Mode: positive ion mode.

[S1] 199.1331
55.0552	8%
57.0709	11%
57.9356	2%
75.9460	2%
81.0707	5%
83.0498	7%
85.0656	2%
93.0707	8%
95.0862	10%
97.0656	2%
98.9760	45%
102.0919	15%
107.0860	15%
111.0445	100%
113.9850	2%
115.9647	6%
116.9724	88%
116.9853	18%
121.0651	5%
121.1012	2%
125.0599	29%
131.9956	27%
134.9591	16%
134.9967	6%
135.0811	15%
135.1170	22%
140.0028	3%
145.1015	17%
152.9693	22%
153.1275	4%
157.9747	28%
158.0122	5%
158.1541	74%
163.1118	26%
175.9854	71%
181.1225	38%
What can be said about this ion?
Best ion formula, uncertain: C11H19O3+. This spectrum alone may not be enough to confirm it. Much of the strong signal is not assigned to this ion. CE 27.5.

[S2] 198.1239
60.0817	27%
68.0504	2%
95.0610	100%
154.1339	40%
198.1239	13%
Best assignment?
Likely Hercynine, C[N+](C)(C)C(Cc1cnc[nH]1)C(=O)[O-] (C9H15N3O2, [M+H]+). Class: Carboxylic acids and derivatives. (p = 0.71). CE 27.5.
Peak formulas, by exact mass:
  60.0817 C3H10N+ protonated trimethylamine
  95.0610 C5H7N2+
  154.1339 C8H16N3+ (CO2 lost)
  198.1239 C9H16N3O2+ (precursor)
Chance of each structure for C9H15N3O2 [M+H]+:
  Hercynine, C[N+](C)(C)C(Cc1cnc[nH]1)C(=O)[O-], p=71%
  other, p=29%

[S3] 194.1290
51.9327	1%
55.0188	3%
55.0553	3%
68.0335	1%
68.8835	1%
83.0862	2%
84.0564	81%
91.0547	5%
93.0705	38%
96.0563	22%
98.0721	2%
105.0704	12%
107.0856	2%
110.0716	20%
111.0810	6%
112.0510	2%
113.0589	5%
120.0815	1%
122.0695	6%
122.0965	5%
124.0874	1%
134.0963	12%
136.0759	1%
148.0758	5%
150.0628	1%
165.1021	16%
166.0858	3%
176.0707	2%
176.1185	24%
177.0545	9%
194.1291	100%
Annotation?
Likely formula C10H15N3O ([M+H]+, ion C10H16N3O+). (p = 0.72). CE 27.5.
Peak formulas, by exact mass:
  84.0564 C3H6N3+
  91.0547 C7H7+
  93.0705 C7H9+
  96.0563 C4H6N3+ (C6H10O lost)
  105.0704 C8H9+ (C2H7N3O lost)
  110.0716 C5H8N3+ (C5H8O lost)
  111.0810 C7H11O+ (C3H5N3 lost)
  122.0965 C8H12N+ (C2H4N2O lost)
  134.0963 C9H12N+ (CH4N2O lost)
  148.0758 C9H10NO+ (CH6N2 lost)
  165.1021 C9H13N2O+ (CH3N lost)
  176.1185 C10H14N3+ (H2O lost)
  194.1291 C10H16N3O+ (precursor)

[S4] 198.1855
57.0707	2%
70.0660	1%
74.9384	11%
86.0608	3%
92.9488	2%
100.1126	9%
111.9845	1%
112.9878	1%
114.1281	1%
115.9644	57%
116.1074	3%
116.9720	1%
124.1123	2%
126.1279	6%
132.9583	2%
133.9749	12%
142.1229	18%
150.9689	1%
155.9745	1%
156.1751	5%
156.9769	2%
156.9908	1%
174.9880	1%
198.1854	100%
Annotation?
Best ion formula, uncertain: C12H24NO+. CE 27.5.

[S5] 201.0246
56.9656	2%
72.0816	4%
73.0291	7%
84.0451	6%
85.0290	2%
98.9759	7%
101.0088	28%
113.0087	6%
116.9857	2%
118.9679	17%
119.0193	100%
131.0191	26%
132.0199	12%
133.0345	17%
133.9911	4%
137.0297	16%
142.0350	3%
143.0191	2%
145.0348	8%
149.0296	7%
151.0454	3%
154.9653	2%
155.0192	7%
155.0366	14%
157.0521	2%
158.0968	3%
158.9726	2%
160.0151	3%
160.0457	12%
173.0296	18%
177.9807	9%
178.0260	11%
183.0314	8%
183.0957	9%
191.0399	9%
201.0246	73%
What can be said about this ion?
Losses from the precursor: CO to 173.0296. CE 27.5.

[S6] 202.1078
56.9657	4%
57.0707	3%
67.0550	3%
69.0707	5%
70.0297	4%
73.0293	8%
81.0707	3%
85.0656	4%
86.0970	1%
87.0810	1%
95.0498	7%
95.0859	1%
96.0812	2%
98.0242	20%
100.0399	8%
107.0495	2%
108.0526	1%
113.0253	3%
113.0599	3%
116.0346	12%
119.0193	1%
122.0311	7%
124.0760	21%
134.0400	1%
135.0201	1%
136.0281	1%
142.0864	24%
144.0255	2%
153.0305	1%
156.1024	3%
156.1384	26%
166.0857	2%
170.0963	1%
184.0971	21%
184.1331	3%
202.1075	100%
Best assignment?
Likely pantothenic acid, CC(C)(CO)C(O)C(=O)NCCC(=O)O (C9H17NO5, [M+H-H2O]+). Class: Organooxygen compounds. (p = 0.80). CE 27.5.
Peak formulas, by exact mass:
  57.0707 C4H9+
  67.0550 C5H7+
  69.0707 C5H9+
  70.0297 C3H4NO+
  73.0293 C3H5O2+
  81.0707 C6H9+
  85.0656 C5H9O+
  86.0970 C5H12N+
  95.0498 C6H7O+
  96.0812 C6H10N+
  98.0242 C4H4NO2+
  100.0399 C4H6NO2+
  107.0495 C7H7O+ (C2H9NO3 lost)
  113.0599 C6H9O2+ (C3H7NO2 lost)
  116.0346 C4H6NO3+ (*C(=O)NCCC(=O)O)
  124.0760 C7H10NO+ (C2H6O3 lost)
  142.0864 C7H12NO2+ (C2H4O2 lost)
  156.1024 C8H14NO2+ (CH2O2 lost)
  166.0857 C9H12NO2+ (2 H2O lost)
  184.0971 C9H14NO3+ (H2O lost)
  202.1075 C9H16NO4+ (precursor)
Chance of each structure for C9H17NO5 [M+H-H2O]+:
  pantothenic acid, CC(C)(CO)C(O)C(=O)NCCC(=O)O, p=80%
  other, p=20%

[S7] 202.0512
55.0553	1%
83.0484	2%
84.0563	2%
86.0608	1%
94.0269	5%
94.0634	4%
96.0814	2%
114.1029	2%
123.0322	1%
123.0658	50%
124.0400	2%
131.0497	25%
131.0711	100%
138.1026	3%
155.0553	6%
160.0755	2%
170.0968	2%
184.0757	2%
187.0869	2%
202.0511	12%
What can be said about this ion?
Small ions: 123.0658 C4H11O4+. CE 27.5.

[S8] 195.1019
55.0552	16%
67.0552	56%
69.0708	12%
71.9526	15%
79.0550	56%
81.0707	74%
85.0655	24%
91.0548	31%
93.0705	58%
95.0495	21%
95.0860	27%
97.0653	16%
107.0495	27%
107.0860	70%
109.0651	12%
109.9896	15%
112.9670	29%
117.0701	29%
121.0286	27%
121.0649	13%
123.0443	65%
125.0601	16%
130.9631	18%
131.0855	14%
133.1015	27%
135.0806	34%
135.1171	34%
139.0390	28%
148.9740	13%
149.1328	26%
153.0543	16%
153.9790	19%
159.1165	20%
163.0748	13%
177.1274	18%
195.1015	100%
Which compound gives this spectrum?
Likely formula C11H14O3 ([M+H]+, ion C11H15O3+). (p = 0.74). CE 27.5.
Peak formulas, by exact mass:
  55.0552 C4H7+
  67.0552 C5H7+
  69.0708 C5H9+
  79.0550 C6H7+
  81.0707 C6H9+
  85.0655 C5H9O+
  91.0548 C7H7+
  93.0705 C7H9+
  95.0495 C6H7O+
  95.0860 C7H11+
  97.0653 C6H9O+ (C5H6O2 lost)
  107.0495 C7H7O+ (C4H8O2 lost)
  107.0860 C8H11+ (C3H4O3 lost)
  109.0651 C7H9O+ (C4H6O2 lost)
  117.0701 C9H9+ (C2H6O3 lost)
  121.0286 C7H5O2+ (C4H10O lost)
  121.0649 C8H9O+ (C3H6O2 lost)
  123.0443 C7H7O2+ (C4H8O lost)
  125.0601 C7H9O2+ (C4H6O lost)
  131.0855 C10H11+ (CH2O2 + H2O lost)
  133.1015 C10H13+ (CH2O3 lost)
  135.0806 C9H11O+ (C2H4O2 lost)
  139.0390 C7H7O3+ (C4H8 lost)
  153.0543 C8H9O3+ (C3H6 lost)
  163.0748 C10H11O2+ (CH4O lost)
  195.1015 C11H15O3+ (precursor)

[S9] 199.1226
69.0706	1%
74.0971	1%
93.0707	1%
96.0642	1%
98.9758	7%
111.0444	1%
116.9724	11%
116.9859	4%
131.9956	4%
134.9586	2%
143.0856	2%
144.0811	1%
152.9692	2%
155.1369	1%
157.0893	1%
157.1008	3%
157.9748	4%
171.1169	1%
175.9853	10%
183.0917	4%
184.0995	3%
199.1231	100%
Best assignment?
Small ions: 171.1169 C13H15+, 143.0856 C11H11+. CE 27.5.

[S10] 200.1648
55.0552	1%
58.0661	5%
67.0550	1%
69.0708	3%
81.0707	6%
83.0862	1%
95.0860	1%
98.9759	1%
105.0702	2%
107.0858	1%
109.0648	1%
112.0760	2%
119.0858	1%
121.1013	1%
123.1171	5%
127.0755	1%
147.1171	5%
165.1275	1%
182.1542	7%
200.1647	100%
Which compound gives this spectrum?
Likely formula C11H21NO2 ([M+H]+, ion C11H22NO2+). (p = 0.71). CE 27.5.
Peak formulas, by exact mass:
  55.0552 C4H7+
  58.0661 C3H8N+
  67.0550 C5H7+
  69.0708 C5H9+
  81.0707 C6H9+
  83.0862 C6H11+
  95.0860 C7H11+
  105.0702 C8H9+ (C3H13NO2 lost)
  107.0858 C8H11+ (C3H11NO2 lost)
  109.0648 C7H9O+ (C4H13NO lost)
  112.0760 C6H10NO+ (C5H12O lost)
  119.0858 C9H11+ (C2H11NO2 lost)
  121.1013 C9H13+ (C2H9NO2 lost)
  123.1171 C9H15+ (C2H7NO2 lost)
  127.0755 C7H11O2+ (C4H11N lost)
  147.1171 C11H15+ (2 H2O + NH3 lost)
  165.1275 C11H17O+ (H2O + NH3 lost)
  182.1542 C11H20NO+ (H2O lost)
  200.1647 C11H22NO2+ (precursor)
Chance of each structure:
  11-iminoundecanoic acid, N=CCCCCCCCCCC(=O)O as [M+H]+, p=25%
  11-amino-10-hydroxyundecanoic acid, NCC(O)CCCCCCCCC(=O)O as [M+H-H2O]+, p=8%
  other, p=67%

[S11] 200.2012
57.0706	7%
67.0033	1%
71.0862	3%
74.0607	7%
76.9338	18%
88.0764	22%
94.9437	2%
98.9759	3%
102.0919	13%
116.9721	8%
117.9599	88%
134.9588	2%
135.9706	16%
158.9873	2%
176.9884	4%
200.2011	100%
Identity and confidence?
Likely formula C12H25NO ([M+H]+, ion C12H26NO+). CE 27.5.

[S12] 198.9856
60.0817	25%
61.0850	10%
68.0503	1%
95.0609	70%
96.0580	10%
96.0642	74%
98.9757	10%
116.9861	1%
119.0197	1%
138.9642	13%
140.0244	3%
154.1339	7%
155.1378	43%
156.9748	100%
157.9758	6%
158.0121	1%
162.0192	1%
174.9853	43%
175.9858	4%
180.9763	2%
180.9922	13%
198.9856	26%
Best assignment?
Losses from the precursor: C2H2O to 156.9748, C2H4O2 to 138.9642. CE 27.5.

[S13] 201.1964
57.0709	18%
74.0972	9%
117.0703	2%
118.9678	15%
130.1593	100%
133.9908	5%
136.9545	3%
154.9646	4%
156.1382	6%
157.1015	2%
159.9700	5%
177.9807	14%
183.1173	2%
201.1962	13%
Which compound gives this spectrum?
Best ion formula, uncertain: C11H25N2O+. (p = 0.64). CE 27.5.
Peak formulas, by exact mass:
  57.0709 C4H9+
  74.0972 C4H12N+
  130.1593 C8H20N+ (C3H5NO lost)
  156.1382 C9H18NO+ (C2H7N lost)
  201.1962 C11H25N2O+ (precursor)

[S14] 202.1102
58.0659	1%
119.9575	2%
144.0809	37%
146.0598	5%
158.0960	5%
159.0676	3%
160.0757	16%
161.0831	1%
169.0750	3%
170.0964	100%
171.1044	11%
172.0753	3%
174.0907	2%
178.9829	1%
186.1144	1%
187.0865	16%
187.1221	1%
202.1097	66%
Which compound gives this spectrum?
Small ions: 170.0964 C12H12N+, 144.0809 C10H10N+. CE 27.5.

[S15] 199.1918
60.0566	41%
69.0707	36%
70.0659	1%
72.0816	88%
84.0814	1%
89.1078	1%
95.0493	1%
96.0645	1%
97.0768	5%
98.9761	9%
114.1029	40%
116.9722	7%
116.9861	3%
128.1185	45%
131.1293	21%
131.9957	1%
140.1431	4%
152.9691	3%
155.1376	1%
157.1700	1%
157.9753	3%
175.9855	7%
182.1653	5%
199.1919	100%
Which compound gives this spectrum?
[M+H]+ of C10H22N4; best candidate, uncertain: 1-(4-aminobutyl)-2-(3-methylbut-2-enyl)guanidine, CC(C)=CCNC(=N)NCCCCN. Class: Organonitrogen compounds. (p = 0.52). CE 27.5.
Peak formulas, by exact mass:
  69.0707 C5H9+
  72.0816 C4H10N+
  97.0768 C5H9N2+
  114.1029 C5H12N3+ (C5H11N lost)
  128.1185 C6H14N3+ (C4H9N lost)
  131.1293 C5H15N4+ (C5H8 lost)
  140.1431 C9H18N+ (CH5N3 lost)
  182.1653 C10H20N3+ (NH3 lost)
  199.1919 C10H23N4+ (precursor)
Chance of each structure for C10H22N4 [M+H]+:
  1-(4-aminobutyl)-2-(3-methylbut-2-enyl)guanidine, CC(C)=CCNC(=N)NCCCCN, p=52%
  C=CC(C)(C)NC(=N)NCCCCN (in silico), p=4%
  other, p=44%

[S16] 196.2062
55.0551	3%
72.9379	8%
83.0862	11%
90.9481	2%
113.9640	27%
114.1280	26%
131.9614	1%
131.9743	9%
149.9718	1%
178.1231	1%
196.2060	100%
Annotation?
The ion is C13H26N+. CE 27.5.

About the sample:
Source given for the study: Selaginella moellendorffii
Instrument: Q Exactive
Data set: Reference metabolome of Selaginella moellendorffii, several tissues, redundant spectra removed
